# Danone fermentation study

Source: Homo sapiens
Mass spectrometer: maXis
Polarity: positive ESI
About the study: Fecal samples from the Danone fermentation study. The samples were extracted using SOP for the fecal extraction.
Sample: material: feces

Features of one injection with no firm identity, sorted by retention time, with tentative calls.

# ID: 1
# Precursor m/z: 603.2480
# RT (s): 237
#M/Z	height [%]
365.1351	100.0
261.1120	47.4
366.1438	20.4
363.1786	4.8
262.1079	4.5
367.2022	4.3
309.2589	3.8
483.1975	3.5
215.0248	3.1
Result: Tentative composition C37H35N2O6+.

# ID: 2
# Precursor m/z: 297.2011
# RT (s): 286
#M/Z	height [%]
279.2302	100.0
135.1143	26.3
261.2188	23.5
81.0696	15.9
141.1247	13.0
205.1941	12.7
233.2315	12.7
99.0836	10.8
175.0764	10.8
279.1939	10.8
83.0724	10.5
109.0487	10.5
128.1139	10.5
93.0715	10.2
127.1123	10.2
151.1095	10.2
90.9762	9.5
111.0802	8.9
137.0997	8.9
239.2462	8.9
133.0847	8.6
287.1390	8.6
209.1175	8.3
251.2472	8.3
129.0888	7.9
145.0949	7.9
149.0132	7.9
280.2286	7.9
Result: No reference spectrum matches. No formula scored well. Small ions: 127.1123 C8H15O+, 109.0487 C3H9O4+, 81.0696 C6H9+.

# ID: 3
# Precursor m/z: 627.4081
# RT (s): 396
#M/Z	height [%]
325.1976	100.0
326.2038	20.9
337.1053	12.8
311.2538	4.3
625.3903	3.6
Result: Tentative composition C32H60NaO10+.
Peak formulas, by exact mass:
- m/z 311.2538 C17H36NaO3+
- m/z 325.1976 C16H30NaO5+

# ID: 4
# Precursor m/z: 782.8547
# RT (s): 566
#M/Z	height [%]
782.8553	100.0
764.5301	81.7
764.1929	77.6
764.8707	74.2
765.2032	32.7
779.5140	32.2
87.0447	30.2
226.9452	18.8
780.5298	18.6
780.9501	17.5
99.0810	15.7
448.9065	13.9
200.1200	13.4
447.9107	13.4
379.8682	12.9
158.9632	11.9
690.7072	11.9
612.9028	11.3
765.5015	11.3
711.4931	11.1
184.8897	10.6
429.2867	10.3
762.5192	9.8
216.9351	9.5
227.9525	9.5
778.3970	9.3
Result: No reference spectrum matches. No formula scored well. Small ions: 99.0810 C6H11O+, 87.0447 C4H7O2+.

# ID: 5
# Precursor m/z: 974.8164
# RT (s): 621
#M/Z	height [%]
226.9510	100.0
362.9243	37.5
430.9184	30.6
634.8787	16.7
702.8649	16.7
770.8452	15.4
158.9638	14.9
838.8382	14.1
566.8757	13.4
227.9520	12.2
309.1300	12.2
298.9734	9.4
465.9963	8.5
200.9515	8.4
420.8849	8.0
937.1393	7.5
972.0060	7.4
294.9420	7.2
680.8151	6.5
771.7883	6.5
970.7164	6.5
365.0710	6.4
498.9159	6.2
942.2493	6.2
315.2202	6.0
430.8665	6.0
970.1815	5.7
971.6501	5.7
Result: Tentative composition C63H108NO6+. Some main peaks are unassigned, so the spectrum may be mixed.
